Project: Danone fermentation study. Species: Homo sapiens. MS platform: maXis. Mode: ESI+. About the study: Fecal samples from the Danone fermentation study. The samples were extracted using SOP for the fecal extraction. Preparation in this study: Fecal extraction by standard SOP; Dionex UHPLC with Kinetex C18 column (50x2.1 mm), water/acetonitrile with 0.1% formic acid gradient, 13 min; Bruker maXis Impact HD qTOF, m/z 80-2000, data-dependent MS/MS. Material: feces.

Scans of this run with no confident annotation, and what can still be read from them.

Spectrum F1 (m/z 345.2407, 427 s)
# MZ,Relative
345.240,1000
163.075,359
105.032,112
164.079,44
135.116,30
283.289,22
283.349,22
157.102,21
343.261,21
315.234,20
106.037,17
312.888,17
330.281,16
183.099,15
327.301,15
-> Best ion formula, uncertain: C20H34NaO3+. A better scan would help confirm this.

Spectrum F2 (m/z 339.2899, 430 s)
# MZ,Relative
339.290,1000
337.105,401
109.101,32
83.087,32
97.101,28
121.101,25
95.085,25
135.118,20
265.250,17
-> Best ion formula, uncertain: C21H39O3+. This ion alone may not settle the call.

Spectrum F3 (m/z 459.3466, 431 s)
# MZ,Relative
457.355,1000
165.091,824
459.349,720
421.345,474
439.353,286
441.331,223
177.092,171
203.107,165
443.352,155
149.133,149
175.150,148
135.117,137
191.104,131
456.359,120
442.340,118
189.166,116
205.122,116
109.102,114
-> Ion formula C29H47O4+; adduct and structure open. A better scan would help confirm this.

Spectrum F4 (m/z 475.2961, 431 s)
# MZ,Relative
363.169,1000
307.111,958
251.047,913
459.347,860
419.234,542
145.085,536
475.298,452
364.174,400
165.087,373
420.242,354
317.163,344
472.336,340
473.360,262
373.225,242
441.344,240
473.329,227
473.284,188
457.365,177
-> Precursor loses C4H8 to 419.234. Best ion formula, uncertain: C28H44O4P+. A better scan would help confirm this.

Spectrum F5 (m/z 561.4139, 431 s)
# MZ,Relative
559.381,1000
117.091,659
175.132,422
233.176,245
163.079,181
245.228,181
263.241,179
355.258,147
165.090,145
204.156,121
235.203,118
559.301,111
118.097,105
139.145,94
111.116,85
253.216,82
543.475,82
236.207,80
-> Best ion formula, uncertain: C34H57O6+. A better scan would help confirm this.

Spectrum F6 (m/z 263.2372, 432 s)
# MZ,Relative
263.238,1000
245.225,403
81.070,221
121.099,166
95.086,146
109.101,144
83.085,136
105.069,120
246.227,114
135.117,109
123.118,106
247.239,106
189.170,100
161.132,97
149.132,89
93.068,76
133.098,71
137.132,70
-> Ion formula C18H31O+; adduct and structure open. May be an in-source fragment.

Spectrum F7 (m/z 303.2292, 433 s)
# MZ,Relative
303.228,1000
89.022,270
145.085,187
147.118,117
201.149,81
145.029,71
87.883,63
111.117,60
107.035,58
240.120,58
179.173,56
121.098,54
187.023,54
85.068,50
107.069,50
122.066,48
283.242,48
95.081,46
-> Best ion formula, uncertain: C18H32NaO2+. A better scan would help confirm this.

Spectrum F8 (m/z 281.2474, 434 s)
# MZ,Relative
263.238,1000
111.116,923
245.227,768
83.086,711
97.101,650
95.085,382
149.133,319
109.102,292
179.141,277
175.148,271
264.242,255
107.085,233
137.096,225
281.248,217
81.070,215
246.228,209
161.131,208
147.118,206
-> Precursor loses H2O to 263.238, 2 H2O to 245.227. Likely formula C18H32O2 ([M+H]+, ion C18H33O2+). Likely class: Fatty Acyls.

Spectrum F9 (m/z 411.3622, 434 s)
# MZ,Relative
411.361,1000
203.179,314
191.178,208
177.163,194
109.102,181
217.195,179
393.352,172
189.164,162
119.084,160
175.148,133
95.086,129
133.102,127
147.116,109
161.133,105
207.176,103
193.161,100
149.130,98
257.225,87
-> Precursor loses H2O to 393.352. Likely formula C29H46O ([M+H]+, ion C29H47O+). Likely class: Prenol lipids.
Possible structures for C29H46O [M+H]+ (probability): 0.29 CC1(C)CCC2CCC3(C)C(=CCC4C5(C)CCC(=O)C(C)(C)C5CCC43C)C2C1 | 0.03 CC1CCC2(C)CCC3(C)C(=CCC4C5(C)CCC(=O)C(C)C5CCC43C)C2C1C | 0.68 none of these

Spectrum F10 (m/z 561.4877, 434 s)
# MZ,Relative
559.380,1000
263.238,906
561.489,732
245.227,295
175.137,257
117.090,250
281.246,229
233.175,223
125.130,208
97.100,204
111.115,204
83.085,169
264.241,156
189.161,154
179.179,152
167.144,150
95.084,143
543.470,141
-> Ion formula C36H65O4+; adduct and structure open. A better scan would help confirm this.

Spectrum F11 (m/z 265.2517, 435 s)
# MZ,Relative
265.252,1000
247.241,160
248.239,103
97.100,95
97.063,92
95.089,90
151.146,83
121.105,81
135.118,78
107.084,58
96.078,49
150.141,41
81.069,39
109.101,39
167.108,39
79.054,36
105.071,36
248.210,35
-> Precursor loses H2O to 247.241. Best ion formula, uncertain: C18H33O+. A better scan would help confirm this.

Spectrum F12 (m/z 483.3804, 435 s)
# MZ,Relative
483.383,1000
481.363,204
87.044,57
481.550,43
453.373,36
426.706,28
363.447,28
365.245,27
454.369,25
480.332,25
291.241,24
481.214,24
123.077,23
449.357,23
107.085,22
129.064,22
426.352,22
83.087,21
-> Best ion formula, uncertain: C30H52NaO3+.

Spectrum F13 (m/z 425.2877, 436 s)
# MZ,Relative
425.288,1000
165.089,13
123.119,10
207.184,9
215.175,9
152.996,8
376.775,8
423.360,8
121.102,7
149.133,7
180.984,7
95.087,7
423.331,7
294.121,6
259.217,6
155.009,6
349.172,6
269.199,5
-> Tentatively Span 40, CCCCCCCCCCCCCCCC(=O)OCC(O)C1OCC(O)C1O or a related isomer (C22H42O6, [M+Na]+).

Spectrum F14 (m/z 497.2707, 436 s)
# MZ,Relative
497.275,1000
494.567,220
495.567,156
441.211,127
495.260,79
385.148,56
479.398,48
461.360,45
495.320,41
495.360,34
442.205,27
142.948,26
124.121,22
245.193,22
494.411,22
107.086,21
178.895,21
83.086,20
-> Low-mass fragments fit 83.086 C6H11+. No confident formula. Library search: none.

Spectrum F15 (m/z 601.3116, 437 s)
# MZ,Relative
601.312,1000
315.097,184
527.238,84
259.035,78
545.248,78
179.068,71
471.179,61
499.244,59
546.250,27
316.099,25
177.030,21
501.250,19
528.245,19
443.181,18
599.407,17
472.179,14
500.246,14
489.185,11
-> Precursor loses C4H8 to 545.248. Likely formula C28H51O10P ([M+Na]+, ion C28H51NaO10P+).

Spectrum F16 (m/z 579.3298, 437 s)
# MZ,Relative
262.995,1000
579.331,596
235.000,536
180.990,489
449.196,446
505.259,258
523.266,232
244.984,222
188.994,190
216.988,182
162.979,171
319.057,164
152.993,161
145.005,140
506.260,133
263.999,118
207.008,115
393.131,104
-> Precursor loses C4H8 to 523.266. Best ion formula, uncertain: C28H52O10P+.

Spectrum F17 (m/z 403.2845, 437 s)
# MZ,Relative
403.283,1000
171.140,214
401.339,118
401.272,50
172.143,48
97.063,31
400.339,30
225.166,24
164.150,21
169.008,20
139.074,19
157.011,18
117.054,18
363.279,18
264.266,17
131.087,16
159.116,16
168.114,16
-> Best ion formula, uncertain: C25H39O4+.

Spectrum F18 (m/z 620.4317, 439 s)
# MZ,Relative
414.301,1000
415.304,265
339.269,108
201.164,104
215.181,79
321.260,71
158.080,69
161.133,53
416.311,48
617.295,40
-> Best ion formula, uncertain: C39H58NO5+. This ion alone may not settle the call.

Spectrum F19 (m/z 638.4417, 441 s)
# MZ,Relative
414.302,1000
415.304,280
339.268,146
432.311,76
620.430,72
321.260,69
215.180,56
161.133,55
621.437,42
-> Likely formula C39H59NO6 ([M+H]+, ion C39H60NO6+).
Possible structures for C39H59NO6 [M+H]+ (probability): 0.14 CC(C)Cc1ccc(C(C)C(=O)OC2CCC3(C)C(C2)CC(O)C2C3CCC3(C)C(C(C)CCC(=O)NCC(=O)O)CCC23)cc1 (in silico) | 0.04 CC(C)Cc1ccc(C(C)C(=O)OC2CC3CC(O)CCC3(C)C3CCC4(C)C(C(C)CCC(=O)NCC(=O)O)CCC4C23)cc1 (in silico) | 0.82 none of these

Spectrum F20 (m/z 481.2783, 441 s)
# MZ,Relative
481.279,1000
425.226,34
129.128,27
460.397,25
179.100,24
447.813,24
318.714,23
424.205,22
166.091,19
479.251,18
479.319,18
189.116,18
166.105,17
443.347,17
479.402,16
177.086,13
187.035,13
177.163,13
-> Best ion formula, uncertain: C24H42NaO8+. This ion alone may not settle the call.

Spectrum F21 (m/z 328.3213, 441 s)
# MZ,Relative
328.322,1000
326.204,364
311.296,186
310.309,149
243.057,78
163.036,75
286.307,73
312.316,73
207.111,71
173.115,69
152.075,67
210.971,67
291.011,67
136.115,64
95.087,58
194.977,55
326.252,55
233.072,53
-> Ion formula C20H42NO2+; adduct and structure open.

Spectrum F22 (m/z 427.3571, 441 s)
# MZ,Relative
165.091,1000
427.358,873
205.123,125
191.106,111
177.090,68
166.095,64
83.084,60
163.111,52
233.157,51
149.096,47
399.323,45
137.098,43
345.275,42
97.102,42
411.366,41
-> Likely formula C29H46O2 ([M+H]+, ion C29H47O2+). A better scan would help confirm this.
Possible structures for C29H46O2 [M+H]+ (probability): 0.23 CC(C)=CCCC(C)=CCCC(C)CCCC1(C)CCc2c(C)c(O)c(C)c(C)c2O1 | 0.11 C=CC(C(C)CCC=C(C)CCCC(C)C)C1(C)CCc2c(C)c(O)c(C)c(C)c2O1 | 0.08 Cc1c(C)c2c(c(C)c1O)CCC(C)(CCCC(C)CC=CC(C)C=CCC(C)C)O2 | 0.58 none of these

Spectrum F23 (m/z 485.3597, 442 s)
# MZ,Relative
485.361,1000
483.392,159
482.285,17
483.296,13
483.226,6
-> Ion formula C29H50NaO4+; adduct and structure open. This ion alone may not settle the call.

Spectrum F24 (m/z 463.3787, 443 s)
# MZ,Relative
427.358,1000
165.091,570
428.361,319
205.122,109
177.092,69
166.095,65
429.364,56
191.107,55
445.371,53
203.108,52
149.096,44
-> Precursor loses 2 H2O to 427.358. Tentatively Cc1c(C)c2c(c(C)c1O)CCC(C)(CCCC(C)CCCC(C)(O)CCCC(C)(C)O)O2 or a related isomer (C29H50O4, [M+H]+). Likely class: Prenol lipids.
Possible structures for C29H50O4 [M+H]+ (probability): 0.37 Cc1c(C)c2c(c(C)c1O)CCC(C)(CCCC(C)CCCC(C)(O)CCCC(C)(C)O)O2 | 0.10 CC1=C(C)C(=O)C(CCC(C)(O)CCCC(C)CCCC(C)CCCC(C)(C)O)=C(C)C1=O | 0.09 Cc1c(C)c2c(c(C)c1O)CCC(C)(CCCC(C)CC(O)CC(C)CCCC(C)(C)O)O2 | 0.04 Cc1c(C)c2c(c(C)c1O)CC(O)C(C)(CCCC(C)CCCC(C)CCCC(C)CO)O2 (in silico) | 0.40 none of these

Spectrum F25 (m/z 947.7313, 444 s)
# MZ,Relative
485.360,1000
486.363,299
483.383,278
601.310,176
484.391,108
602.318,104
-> Likely formula C29H50O4 ([2M+Na]+, ion C58H100NaO8+). Likely class: Prenol lipids. This ion alone may not settle the call.
